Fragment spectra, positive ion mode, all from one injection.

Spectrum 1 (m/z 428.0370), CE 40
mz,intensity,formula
91.9676,37,
129.9048,40,
136.0617,999,C5H6N5+
166.1589,45,
Interpretation: Likely Adenosine 3',5'-diphosphate, Nc1ncnc2c1ncn2C1OC(COP(=O)(O)O)C(OP(=O)(O)O)C1O or a close isomer (C10H15N5O10P2, [M+H]+). It comes off at 817 s.
Possible structures for C10H15N5O10P2 [M+H]+ (probability): Adenosine 5'-diphosphate, Nc1ncnc2c1ncn2C1OC(COP(=O)(O)OP(=O)(O)O)C(O)C1O: 0.30; Adenosine 3',5'-diphosphate, Nc1ncnc2c1ncn2C1OC(COP(=O)(O)O)C(OP(=O)(O)O)C1O: 0.07; adenosine-2'-5'-diphosphate, Nc1ncnc2c1ncn2C1OC(COP(=O)(O)O)C(O)C1OP(=O)(O)O: 0.05; not listed: 0.58

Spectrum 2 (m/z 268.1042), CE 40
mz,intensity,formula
136.0618,999,C5H6N5+
Interpretation: [M+H]+ of C10H13N5O4; a weak lead is Adenosine, Nc1ncnc2c1ncn2C1OC(CO)C(O)C1O or something close to it. This scan alone may not settle the call. It comes off at 819 s.
Possible structures for C10H13N5O4 [M+H]+ (probability): Adenosine, Nc1ncnc2c1ncn2C1OC(CO)C(O)C1O: 0.48; 2-(hydroxymethyl)-5-(2-imino-1H-purin-9-yl)oxolane-3,4-diol, N=c1nc2c(c[nH]1)ncn2C1OC(CO)C(O)C1O: 0.03; not listed: 0.49

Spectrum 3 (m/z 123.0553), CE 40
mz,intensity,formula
80.0494,85,C5H6N+ (HNCO lost)
96.0444,30,C5H6NO+ (HCN lost)
106.0288,9,C6H4NO+ (NH3 lost)
123.0552,999,C6H7N2O+ (precursor)
Interpretation: [M+H]+ of C6H6N2O, probably Nicotinamide, NC(=O)c1cccnc1. It comes off at 821 s.
Possible structures for C6H6N2O [M+H]+ (probability): Nicotinamide, NC(=O)c1cccnc1: 0.88; not listed: 0.12

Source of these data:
Organism: Homo sapiens
Acquired on: Thermo Q Exactive Plus Orbitrap
Sample: clinical group: glioblastoma; material: tumor-infiltrating myeloid cells; chromatography: HILIC; Water''s Xbridge amide (100 x 3mm, 3.5 um); treatment: Tumor
Title: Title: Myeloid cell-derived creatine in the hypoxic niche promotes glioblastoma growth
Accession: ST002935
